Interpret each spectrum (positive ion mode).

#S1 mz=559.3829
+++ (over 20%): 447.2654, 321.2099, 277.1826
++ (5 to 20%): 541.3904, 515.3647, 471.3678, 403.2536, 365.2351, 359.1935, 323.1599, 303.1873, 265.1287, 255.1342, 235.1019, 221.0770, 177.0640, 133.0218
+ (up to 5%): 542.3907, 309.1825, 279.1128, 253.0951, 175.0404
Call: Composition C30H55O9+; not identified further. A better scan would help confirm this. Much of the strong signal is not assigned to this ion. It comes off at 13.6 min.

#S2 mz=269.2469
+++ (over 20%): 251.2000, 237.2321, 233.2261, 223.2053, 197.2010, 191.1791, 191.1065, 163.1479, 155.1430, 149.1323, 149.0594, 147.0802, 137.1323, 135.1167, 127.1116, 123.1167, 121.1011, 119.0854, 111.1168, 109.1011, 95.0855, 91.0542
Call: Likely formula C17H32O2 ([M+H]+, ion C17H33O2+). It comes off at 13.1 min.
Peak formulas, by exact mass: m/z 91.0542 C7H7+; m/z 95.0855 C7H11+; m/z 109.1011 C8H13+; m/z 111.1168 C8H15+; m/z 119.0854 C9H11+; m/z 121.1011 C9H13+; m/z 123.1167 C9H15+; m/z 127.1116 C8H15O+; m/z 135.1167 C10H15+; m/z 137.1323 C10H17+; m/z 155.1430 C10H19O+; m/z 191.1791 C14H23+ (loss of C3H10O2); m/z 223.2053 C15H27O+ (loss of C2H6O); m/z 233.2261 C17H29+ (loss of 2 H2O)

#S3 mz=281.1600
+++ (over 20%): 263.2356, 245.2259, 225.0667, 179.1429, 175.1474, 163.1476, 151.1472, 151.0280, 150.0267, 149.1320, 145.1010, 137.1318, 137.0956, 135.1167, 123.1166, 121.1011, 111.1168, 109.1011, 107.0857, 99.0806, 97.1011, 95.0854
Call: By mass alone: 163.1476 C12H19+, 151.1472 C11H19+, 149.1320 C11H17+, 137.1318 C10H17+, 111.1168 C8H15+, 99.0806 C6H11O+, 97.1011 C7H13+. It comes off at 13.8 min.

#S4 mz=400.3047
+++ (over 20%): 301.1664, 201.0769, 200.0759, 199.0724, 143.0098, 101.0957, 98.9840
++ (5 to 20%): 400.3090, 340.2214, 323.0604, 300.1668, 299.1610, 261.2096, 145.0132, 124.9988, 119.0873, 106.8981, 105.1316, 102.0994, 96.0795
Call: Composition C22H42NO5+; not identified further. A better scan would help confirm this. Much of the strong signal is not assigned to this ion. It comes off at 14.5 min.

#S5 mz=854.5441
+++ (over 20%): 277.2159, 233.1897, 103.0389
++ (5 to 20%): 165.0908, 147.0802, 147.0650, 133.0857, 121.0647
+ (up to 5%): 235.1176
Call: [M+NH4]+ of C42H76O16; a weak lead is CCCCCCCCc1ccc(OCCOCCOCCOCCOCCOCCOCCOCCOCCOCCOCCOCCOCCOCC(=O)O)cc1 or something close to it. It comes off at 14.0 min.
Peak formulas, by exact mass: m/z 103.0389 C4H7O3+; m/z 121.0647 C8H9O+; m/z 133.0857 C6H13O3+; m/z 147.0650 C6H11O4+; m/z 147.0802 C10H11O+; m/z 165.0908 C10H13O2+; m/z 233.1897 C16H25O+; m/z 277.2159 C18H29O2+
Chance of each structure for C42H76O16 [M+NH4]+: CCCCCCCCc1ccc(OCCOCCOCCOCCOCCOCCOCCOCCOCCOCCOCCOCCOCCOCC(=O)O)cc1 0.30; CC(C)(C)CC(C)(C)c1ccc(OCCOCCOCCOCCOCCOCCOCCOCCOCCOCCOCCOCCOCCOCC(=O)O)cc1 (in silico) 0.12; something else 0.58

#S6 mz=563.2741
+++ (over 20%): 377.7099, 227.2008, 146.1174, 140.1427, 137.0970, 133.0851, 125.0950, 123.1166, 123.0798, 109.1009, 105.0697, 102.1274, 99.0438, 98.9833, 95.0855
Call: By mass alone: 146.1174 C7H16NO2+, 140.1427 C9H18N+, 123.1166 C9H15+, 109.1009 C8H13+, 105.0697 C8H9+, 102.1274 C6H16N+, 95.0855 C7H11+. It comes off at 13.4 min.

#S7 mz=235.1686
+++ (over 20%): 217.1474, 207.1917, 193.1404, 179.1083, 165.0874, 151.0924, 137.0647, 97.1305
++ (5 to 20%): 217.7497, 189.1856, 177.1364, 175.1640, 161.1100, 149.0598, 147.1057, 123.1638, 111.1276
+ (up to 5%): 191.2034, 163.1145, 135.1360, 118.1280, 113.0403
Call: Composition C15H23O2+; not identified further. A better scan would help confirm this. Much of the strong signal is not assigned to this ion. It comes off at 13.2 min.

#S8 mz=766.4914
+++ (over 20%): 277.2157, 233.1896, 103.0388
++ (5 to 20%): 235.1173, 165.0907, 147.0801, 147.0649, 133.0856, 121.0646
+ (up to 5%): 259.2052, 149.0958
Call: [M+NH4]+ of C38H68O14; a weak lead is CCCCCCCCc1ccc(OCCOCCOCCOCCOCCOCCOCCOCCOCCOCCOCCOCC(=O)O)cc1 or something close to it. It comes off at 14.3 min.
Peak formulas, by exact mass: m/z 103.0388 C4H7O3+; m/z 121.0646 C8H9O+; m/z 133.0856 C6H13O3+; m/z 147.0649 C6H11O4+; m/z 147.0801 C10H11O+; m/z 165.0907 C10H13O2+; m/z 233.1896 C16H25O+; m/z 235.1173 C10H19O6+; m/z 277.2157 C18H29O2+
Chance of each structure for C38H68O14 [M+NH4]+: CCCCCCCCc1ccc(OCCOCCOCCOCCOCCOCCOCCOCCOCCOCCOCCOCC(=O)O)cc1 0.20; CC(C)(C)CC(C)(C)c1ccc(OCCOCCOCCOCCOCCOCCOCCOCCOCCOCCOCCOCC(=O)O)cc1 (in silico) 0.13; something else 0.67

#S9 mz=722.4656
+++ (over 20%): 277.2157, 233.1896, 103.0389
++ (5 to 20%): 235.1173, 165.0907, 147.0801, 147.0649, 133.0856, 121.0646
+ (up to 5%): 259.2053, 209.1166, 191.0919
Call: [M+NH4]+ of C36H64O13; a weak lead is CCCCCCCCc1ccc(OCCOCCOCCOCCOCCOCCOCCOCCOCCOCCOCC(=O)O)cc1 or something close to it. It comes off at 14.6 min.
Peak formulas, by exact mass: m/z 103.0389 C4H7O3+; m/z 121.0646 C8H9O+; m/z 133.0856 C6H13O3+; m/z 147.0649 C6H11O4+; m/z 147.0801 C10H11O+; m/z 165.0907 C10H13O2+; m/z 233.1896 C16H25O+; m/z 235.1173 C10H19O6+; m/z 277.2157 C18H29O2+
Chance of each structure for C36H64O13 [M+NH4]+: CC(C)(C)CC(C)(C)c1ccc(OCCOCCOCCOCCOCCOCCOCCOCCOCCOCCOCC(=O)O)cc1 0.30; CCCCCCCCc1ccc(OCCOCCOCCOCCOCCOCCOCCOCCOCCOCCOCC(=O)O)cc1 0.14; something else 0.56

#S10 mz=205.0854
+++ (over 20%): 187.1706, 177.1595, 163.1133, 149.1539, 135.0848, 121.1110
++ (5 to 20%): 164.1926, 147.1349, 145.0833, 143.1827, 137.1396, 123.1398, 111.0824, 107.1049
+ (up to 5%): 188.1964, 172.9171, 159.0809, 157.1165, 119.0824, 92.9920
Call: Best ion formula, uncertain: C12H13O3+. A better scan would help confirm this. Much of the strong signal is not assigned to this ion. It comes off at 12.8 min.

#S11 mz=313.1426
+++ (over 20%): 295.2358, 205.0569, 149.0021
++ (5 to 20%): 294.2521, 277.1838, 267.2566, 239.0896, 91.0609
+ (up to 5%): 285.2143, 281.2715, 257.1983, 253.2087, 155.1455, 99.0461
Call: Composition C19H21O4+; not identified further. A better scan would help confirm this. Much of the strong signal is not assigned to this ion. It comes off at 12.7 min.

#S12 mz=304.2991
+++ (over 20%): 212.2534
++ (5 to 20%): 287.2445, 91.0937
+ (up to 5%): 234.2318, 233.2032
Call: Composition C21H38N+; not identified further. A better scan would help confirm this. It comes off at 14.3 min.

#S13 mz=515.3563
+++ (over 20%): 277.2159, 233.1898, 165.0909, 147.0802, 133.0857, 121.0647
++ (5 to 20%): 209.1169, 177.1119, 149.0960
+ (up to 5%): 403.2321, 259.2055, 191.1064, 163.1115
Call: [M+H]+ of C28H50O8; a weak lead is CC(C)(C)CC(C)(C)c1ccc(OCCOCCOCCOCCOCCOCCOCCO)cc1 or something close to it. It comes off at 13.9 min.
Peak formulas, by exact mass: m/z 121.0647 C8H9O+; m/z 147.0802 C10H11O+; m/z 149.0960 C10H13O+; m/z 163.1115 C11H15O+; m/z 165.0909 C10H13O2+; m/z 191.1064 C12H15O2+; m/z 209.1169 C12H17O3+; m/z 233.1898 C16H25O+; m/z 277.2159 C18H29O2+; m/z 403.2321 C20H35O8+
Chance of each structure for C28H50O8 [M+H]+: CC(C)(C)CC(C)(C)c1ccc(OCCOCCOCCOCCOCCOCCOCCO)cc1 0.49; CCCCCCCCc1ccc(OCCOCCOCCOCCOCCOCCOCCO)cc1 0.03; something else 0.48

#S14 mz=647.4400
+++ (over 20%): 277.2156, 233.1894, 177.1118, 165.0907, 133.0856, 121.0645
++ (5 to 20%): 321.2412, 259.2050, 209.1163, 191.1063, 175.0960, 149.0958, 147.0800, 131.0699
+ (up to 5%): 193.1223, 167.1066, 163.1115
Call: By mass alone: 149.0958 C10H13O+. Candidate ion formulas, none certain: C38H64O6P+ 0.35; C40H59N2O5+ 0.08. It comes off at 13.5 min.

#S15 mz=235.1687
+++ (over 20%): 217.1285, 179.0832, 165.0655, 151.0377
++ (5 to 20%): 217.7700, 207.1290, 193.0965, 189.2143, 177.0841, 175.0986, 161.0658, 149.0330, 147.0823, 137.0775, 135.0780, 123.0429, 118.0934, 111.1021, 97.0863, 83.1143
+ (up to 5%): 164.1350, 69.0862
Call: Composition C15H23O2+; not identified further. A better scan would help confirm this. Much of the strong signal is not assigned to this ion. It comes off at 14.7 min.

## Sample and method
Organism or sample type: Homo sapiens
Instrument: LTQ Orbitrap Velos
Preparation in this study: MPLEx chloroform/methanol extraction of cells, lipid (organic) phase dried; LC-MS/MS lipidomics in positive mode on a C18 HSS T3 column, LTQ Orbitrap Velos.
Material: primary lung fibroblasts
Method: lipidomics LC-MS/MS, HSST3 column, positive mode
Time: 48 h
Treatment: mock infection (control)
Title: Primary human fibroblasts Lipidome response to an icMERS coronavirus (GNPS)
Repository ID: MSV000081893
